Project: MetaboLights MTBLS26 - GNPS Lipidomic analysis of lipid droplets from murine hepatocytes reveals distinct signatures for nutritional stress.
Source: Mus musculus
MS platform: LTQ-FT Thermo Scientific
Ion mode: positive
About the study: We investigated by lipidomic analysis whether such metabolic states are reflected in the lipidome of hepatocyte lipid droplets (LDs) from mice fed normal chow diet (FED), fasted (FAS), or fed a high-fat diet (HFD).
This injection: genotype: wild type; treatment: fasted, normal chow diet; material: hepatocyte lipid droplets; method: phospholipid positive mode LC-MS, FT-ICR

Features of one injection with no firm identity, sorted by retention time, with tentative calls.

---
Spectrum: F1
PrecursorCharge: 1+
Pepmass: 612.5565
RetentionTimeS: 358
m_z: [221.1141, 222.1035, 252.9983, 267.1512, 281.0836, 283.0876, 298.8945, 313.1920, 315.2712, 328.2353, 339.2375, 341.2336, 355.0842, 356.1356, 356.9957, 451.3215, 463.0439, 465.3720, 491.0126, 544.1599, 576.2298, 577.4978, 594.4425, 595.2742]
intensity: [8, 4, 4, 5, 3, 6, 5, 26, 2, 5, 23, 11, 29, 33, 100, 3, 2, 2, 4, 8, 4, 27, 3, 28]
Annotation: Best ion formula, uncertain: C37H74NO5+. This scan alone may not settle the call. Some main peaks are unassigned, so the spectrum may be mixed.

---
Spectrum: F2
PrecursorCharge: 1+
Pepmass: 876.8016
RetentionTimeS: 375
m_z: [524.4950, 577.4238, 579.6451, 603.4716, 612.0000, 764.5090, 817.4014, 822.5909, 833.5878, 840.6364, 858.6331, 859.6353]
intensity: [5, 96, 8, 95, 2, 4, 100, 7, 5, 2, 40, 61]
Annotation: Composition C55H106NO6+; not identified further. This scan alone may not settle the call. Some main peaks are unassigned, so the spectrum may be mixed.

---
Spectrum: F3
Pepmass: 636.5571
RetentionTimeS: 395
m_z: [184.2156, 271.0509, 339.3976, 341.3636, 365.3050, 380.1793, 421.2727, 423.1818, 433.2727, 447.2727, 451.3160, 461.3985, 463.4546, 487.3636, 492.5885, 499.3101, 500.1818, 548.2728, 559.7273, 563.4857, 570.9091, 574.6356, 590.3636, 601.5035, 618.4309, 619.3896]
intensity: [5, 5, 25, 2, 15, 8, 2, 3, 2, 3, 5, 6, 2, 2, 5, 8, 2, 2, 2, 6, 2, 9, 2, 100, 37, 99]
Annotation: Best ion formula, uncertain: C39H74NO5+.

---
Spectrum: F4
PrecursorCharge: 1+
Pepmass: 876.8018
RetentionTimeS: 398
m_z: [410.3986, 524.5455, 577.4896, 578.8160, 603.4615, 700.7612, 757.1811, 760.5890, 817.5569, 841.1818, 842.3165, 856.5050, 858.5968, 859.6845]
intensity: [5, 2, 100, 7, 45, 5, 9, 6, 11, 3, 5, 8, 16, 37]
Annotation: Best ion formula, uncertain: C55H106NO6+. This scan alone may not settle the call. Some main peaks are unassigned, so the spectrum may be mixed.

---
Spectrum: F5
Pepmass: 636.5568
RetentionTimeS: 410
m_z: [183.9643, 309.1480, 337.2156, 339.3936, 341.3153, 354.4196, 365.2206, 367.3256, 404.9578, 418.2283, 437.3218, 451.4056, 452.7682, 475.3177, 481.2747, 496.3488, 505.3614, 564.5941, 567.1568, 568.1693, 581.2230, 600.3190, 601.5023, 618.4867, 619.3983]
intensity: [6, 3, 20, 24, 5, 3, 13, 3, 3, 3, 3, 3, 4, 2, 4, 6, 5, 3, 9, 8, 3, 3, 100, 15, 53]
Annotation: Best ion formula, uncertain: C39H74NO5+.

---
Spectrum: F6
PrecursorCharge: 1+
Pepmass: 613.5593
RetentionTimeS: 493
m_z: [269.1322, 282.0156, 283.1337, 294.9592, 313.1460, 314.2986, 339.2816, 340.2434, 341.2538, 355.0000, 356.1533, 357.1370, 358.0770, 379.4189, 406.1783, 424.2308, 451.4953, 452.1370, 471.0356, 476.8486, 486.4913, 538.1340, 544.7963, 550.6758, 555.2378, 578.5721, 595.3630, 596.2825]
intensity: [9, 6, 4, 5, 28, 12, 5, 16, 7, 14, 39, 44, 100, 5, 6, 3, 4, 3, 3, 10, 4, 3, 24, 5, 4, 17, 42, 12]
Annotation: Best ion formula, uncertain: C37H74NO5+. What was isolated is the M+1 isotope of that ion.

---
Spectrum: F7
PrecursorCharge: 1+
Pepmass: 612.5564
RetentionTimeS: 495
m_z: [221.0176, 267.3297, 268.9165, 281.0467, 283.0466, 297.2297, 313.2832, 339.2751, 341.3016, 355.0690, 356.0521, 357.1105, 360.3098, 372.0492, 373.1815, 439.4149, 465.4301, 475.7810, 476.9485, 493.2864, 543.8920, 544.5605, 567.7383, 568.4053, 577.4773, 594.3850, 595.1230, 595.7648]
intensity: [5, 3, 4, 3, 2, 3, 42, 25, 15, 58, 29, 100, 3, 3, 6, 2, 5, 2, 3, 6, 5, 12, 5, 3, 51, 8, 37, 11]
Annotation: Best ion formula, uncertain: C37H74NO5+. Some main peaks are unassigned, so the spectrum may be mixed.

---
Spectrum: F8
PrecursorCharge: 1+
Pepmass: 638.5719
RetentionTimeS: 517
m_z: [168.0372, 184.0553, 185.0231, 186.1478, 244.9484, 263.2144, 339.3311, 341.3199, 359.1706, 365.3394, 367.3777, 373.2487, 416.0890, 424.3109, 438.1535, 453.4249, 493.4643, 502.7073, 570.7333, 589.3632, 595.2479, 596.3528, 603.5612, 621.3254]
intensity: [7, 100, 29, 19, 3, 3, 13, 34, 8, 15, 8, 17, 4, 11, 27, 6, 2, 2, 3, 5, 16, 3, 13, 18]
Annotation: Best ion formula, uncertain: C39H76NO5+. Some main peaks are unassigned, so the spectrum may be mixed.

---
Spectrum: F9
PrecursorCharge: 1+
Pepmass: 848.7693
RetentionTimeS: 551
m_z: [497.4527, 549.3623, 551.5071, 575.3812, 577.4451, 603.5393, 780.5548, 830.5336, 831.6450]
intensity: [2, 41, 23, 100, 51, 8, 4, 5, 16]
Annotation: Best ion formula, uncertain: C53H102NO6+. Some main peaks are unassigned, so the spectrum may be mixed.

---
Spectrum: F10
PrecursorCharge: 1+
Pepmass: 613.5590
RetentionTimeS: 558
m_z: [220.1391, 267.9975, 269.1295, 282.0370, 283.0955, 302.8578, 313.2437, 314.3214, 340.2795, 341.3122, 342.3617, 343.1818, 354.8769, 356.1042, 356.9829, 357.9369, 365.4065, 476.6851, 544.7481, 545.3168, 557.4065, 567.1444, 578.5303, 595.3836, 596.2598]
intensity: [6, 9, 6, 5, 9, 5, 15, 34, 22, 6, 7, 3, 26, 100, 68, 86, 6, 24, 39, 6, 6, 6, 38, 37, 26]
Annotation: Best ion formula, uncertain: C37H74NO5+. What was isolated is the M+1 isotope of that ion.

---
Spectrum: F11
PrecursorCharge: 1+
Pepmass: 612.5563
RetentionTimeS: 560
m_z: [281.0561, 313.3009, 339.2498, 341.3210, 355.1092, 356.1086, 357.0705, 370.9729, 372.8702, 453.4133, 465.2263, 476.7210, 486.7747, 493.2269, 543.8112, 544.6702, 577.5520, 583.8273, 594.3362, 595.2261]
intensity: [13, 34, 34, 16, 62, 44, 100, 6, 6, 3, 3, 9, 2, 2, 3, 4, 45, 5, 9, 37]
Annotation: Best ion formula, uncertain: C37H74NO5+. This scan alone may not settle the call. Some main peaks are unassigned, so the spectrum may be mixed.

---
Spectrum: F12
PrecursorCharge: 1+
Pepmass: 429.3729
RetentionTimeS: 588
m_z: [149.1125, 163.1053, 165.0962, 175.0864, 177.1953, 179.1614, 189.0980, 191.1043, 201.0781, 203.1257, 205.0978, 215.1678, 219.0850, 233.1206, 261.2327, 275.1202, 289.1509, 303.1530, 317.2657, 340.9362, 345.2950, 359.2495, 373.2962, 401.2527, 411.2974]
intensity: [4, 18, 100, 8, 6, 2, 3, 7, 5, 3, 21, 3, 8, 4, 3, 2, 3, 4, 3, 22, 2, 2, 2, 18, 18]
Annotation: Best ion formula, uncertain: C29H49O2+. This scan alone may not settle the call. Some main peaks are unassigned, so the spectrum may be mixed.

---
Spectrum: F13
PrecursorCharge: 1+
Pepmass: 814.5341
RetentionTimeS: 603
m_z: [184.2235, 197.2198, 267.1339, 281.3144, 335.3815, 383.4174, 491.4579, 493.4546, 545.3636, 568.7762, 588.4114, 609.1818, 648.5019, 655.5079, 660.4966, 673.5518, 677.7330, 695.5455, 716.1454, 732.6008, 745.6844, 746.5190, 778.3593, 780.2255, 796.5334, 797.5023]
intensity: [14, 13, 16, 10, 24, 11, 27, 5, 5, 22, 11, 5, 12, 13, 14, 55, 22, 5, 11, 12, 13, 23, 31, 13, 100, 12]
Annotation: Best ion formula, uncertain: C45H78NNaO8P+. This ion alone may not settle the call.

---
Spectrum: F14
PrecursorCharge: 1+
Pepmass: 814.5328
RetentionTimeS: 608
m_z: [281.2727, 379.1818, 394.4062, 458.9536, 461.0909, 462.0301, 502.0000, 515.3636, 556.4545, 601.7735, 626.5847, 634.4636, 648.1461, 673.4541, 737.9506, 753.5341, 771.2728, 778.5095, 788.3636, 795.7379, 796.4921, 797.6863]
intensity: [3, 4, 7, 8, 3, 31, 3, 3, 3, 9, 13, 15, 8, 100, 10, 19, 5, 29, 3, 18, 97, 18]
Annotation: Best ion formula, uncertain: C45H78NNaO8P+. This ion alone may not settle the call.

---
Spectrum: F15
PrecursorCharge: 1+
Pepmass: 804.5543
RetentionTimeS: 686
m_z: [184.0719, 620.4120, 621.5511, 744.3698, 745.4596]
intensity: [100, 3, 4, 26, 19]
label: ["C5H15NO4P+", null, null, null, null]
Annotation: Likely formula C46H78NO8P ([M+H]+, ion C46H79NO8P+). (p = 0.75)

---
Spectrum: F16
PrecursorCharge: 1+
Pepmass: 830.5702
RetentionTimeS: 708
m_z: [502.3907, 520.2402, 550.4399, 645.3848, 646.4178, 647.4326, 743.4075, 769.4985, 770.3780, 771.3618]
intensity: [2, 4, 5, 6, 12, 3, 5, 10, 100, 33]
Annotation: Best ion formula, uncertain: C48H81NO8P+. This scan alone may not settle the call. Some main peaks are unassigned, so the spectrum may be mixed.

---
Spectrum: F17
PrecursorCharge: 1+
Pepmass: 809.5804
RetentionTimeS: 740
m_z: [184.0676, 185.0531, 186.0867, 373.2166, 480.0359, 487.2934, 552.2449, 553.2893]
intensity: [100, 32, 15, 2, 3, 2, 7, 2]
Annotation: Best ion formula, uncertain: C45H82N2O8P+.

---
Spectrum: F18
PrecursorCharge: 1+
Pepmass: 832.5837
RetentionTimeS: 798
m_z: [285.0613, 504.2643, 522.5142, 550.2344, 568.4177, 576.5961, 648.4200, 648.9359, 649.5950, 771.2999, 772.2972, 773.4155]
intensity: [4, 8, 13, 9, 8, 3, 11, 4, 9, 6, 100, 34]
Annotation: Best ion formula, uncertain: C46H84NNaO8P+. This ion alone may not settle the call. Some main peaks are unassigned, so the spectrum may be mixed.

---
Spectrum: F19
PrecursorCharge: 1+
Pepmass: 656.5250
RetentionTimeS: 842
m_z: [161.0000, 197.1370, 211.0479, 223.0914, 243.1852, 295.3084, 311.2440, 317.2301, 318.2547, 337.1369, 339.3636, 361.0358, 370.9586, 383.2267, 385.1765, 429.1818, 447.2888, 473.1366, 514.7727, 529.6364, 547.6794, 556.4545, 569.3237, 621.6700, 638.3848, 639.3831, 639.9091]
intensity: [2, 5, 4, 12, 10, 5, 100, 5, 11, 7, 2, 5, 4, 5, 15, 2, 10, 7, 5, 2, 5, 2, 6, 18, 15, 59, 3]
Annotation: Best ion formula, uncertain: C41H70NO5+. Some main peaks are unassigned, so the spectrum may be mixed.
